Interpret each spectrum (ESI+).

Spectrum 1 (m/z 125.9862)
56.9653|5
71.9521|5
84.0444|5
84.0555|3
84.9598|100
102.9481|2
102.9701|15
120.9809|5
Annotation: Reads as calcium adduct ion (CaC3H4NO2+). Estimated probability 0.65. Elutes at 337 s.

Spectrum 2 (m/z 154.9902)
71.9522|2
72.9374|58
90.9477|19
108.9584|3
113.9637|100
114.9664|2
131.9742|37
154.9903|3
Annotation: Reads as inorganic or metal-containing ion. Estimated probability 0.80. Elutes at 352 s.

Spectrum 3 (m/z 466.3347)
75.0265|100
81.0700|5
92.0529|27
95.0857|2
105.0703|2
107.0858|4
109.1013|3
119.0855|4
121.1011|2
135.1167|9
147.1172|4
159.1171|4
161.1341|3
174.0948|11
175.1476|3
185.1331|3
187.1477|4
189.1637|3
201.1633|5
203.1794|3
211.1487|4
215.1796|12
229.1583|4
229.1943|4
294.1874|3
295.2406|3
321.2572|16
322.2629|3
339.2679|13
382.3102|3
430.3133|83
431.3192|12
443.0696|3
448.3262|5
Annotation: Mass differences fit 2 H2O to 430.3133. Main product ions: 430.3133 C27H44NOS+, 75.0265 C3H7S+. Tentatively CSCCNC(=O)CCC(C)C1CCC2C3CCC4CC(O)CCC4(C)C3CC(O)C12C or a related isomer (C27H47NO3S, [M+H]+). Class: Steroids and steroid derivatives. Estimated probability 0.52. Elutes at 356 s.
Chance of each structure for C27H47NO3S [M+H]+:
- CSCCNC(=O)CCC(C)C1CCC2C3CCC4CC(O)CCC4(C)C3CC(O)C12C (40%)
- CSCCNC(=O)CCC(C)C1CCC2C3C(O)CC4CC(O)CCC4(C)C3CCC12C (19%)
- something else (41%)

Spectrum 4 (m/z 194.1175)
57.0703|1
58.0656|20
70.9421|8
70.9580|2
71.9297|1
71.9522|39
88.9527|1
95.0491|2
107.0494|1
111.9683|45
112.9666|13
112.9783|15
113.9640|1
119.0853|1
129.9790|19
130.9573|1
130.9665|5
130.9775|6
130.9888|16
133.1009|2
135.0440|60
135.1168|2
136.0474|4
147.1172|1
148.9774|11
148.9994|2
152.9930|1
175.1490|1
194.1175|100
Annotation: Mass differences fit C3H9N to 135.0440. Ion C11H16NO2+, likely [M]+ of C11H16NO2; structure open. Elutes at 350 s.

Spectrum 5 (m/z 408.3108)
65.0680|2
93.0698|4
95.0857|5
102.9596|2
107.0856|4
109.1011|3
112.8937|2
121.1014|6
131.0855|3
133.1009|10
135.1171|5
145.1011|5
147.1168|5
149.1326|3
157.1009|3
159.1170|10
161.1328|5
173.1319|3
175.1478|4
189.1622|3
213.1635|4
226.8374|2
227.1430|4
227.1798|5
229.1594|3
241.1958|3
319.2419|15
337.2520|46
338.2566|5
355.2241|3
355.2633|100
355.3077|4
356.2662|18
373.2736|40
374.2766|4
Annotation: Mass differences fit H2O + NH3 to 373.2736. Fragments: 355.2633 C24H35O2+, 337.2520 C24H33O+. Tentatively 7alpha-hydroxy-3-oxo-5beta-cholan-24-oate, CC(CCC(=O)O)C1CCC2C3C(O)CC4CC(=O)CCC4(C)C3CCC12C or a related isomer (C24H38O4, [M+NH4]+). Class: Steroids and steroid derivatives. Estimated probability 0.67. Elutes at 348 s.
Chance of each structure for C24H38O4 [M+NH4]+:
- Apocholic acid, CC(CCC(=O)O)C1CCC2=C3CCC4CC(O)CCC4(C)C3CC(O)C21C (30%)
- 7alpha-hydroxy-3-oxo-5beta-cholan-24-oate, CC(CCC(=O)O)C1CCC2C3C(O)CC4CC(=O)CCC4(C)C3CCC12C (12%)
- something else (58%)

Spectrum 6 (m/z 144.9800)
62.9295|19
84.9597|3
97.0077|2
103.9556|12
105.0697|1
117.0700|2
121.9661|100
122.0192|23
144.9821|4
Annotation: Reads as inorganic or metal-containing ion. Estimated probability 0.80. Elutes at 350 s.

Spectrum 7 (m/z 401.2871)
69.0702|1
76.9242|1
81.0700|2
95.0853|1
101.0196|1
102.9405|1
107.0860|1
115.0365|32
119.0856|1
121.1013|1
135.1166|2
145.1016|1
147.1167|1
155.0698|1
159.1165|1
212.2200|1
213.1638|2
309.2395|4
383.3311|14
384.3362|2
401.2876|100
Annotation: Ion C20H42NaO6+, likely [M+Na]+ of C20H42O6; structure open. Estimated probability 0.82. Elutes at 362 s.

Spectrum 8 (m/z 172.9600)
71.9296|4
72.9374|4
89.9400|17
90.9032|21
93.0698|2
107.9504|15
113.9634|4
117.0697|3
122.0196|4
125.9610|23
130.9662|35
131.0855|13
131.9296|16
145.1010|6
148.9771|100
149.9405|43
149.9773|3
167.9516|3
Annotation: Reads as inorganic or metal-containing ion. Estimated probability 0.80. Elutes at 343 s.

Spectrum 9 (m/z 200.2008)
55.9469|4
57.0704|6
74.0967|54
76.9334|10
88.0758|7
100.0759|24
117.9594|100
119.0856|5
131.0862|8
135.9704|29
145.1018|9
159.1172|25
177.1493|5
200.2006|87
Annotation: Ion C12H26NO+, likely [M+H]+ of C12H25NO; structure open. Elutes at 360 s.

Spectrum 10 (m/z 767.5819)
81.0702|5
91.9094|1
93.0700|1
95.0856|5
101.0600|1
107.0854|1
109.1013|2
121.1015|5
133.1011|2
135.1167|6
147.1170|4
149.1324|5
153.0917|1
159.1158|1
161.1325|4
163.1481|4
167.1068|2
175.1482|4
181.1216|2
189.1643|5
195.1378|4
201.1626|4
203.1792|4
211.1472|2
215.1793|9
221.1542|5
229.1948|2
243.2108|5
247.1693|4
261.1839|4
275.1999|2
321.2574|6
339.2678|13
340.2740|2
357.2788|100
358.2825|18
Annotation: Assigned ions: 357.2788 C24H37O2+, 339.2678 C24H35O+, 215.1793 C16H23+, 135.1167 C10H15+. Tentatively CC(CCC(=O)OC1CCC2(C)C(CCC3C2CC(O)C2(C)C(C(C)CCC(=O)O)CCC32)C1)C1CCC2C3CCC4CC(O)CCC4(C)C3CC(O)C12C or a related isomer (C48H78O7, [M+H]+). Class: Steroids and steroid derivatives. Estimated probability 0.51. Elutes at 346 s.

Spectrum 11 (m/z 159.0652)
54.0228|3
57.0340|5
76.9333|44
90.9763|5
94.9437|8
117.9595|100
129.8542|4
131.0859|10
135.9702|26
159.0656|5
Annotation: Reads as inorganic or metal-containing ion. Estimated probability 0.80. Elutes at 340 s.

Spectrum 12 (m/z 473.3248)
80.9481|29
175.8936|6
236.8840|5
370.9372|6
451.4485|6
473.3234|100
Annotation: Best ion formula, uncertain: C29H45O5+. This scan alone may not settle the call. Elutes at 349 s.

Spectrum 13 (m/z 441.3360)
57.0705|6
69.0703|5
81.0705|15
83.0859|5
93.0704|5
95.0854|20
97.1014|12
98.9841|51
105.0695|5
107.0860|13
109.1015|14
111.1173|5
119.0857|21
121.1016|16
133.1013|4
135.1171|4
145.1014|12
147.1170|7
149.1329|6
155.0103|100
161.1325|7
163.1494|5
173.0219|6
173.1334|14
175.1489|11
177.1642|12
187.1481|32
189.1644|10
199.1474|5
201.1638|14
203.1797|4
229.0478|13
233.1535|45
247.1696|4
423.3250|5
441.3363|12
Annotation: Fragments: 233.1535 C15H21O2+, 187.1481 C14H19+, 121.1016 C9H13+, 119.0857 C9H11+, 95.0854 C7H11+, 81.0705 C6H9+. Best ion formula, uncertain: C29H45O3+. Estimated probability 0.69. Elutes at 351 s.

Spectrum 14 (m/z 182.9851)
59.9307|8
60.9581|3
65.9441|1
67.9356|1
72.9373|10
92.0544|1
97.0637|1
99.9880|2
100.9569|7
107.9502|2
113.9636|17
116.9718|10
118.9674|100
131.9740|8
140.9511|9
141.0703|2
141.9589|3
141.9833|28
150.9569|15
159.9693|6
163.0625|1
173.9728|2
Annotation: Reads as inorganic or metal-containing ion. Estimated probability 0.80. Elutes at 352 s.

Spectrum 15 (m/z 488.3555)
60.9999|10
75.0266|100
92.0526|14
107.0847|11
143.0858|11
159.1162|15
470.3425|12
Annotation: Low-mass fragments fit 143.0858 C11H11+. Ranked ion formulas (unconfirmed): C30H50NO2S+ (score 0.68, explains 55%). If right, neutral C30H49NO2S, [M+H]+. Elutes at 355 s.

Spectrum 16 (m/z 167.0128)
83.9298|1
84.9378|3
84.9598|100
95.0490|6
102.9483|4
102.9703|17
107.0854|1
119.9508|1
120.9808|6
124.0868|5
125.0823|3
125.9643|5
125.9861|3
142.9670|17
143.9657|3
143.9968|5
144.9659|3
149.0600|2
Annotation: Reads as inorganic or metal-containing ion. Estimated probability 0.80. Elutes at 350 s.

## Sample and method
Source: Rattus
Acquired on: Q Exactive
Preparation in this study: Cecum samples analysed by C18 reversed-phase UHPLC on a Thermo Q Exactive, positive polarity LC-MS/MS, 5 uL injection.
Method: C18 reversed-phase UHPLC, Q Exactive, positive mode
Material: cecum
Data set: SEED - Rat Cecum
Accession: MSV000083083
